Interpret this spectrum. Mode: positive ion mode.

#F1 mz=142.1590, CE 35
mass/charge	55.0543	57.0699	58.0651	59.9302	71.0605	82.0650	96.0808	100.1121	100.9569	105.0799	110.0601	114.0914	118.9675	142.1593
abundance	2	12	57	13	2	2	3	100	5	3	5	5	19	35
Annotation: Composition C9H20N+; not identified further. A better scan would help confirm this. Confidence 0.96. Retention 1.2 min.

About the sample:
Source: Homo sapiens
Mass spectrometer: Thermo Orbitrap Fusion Lumos Tribrid
Material: pre-infusion CD19 CAR-T cells
Clinical group: leukemia
Method: HILIC positive mode
Sample: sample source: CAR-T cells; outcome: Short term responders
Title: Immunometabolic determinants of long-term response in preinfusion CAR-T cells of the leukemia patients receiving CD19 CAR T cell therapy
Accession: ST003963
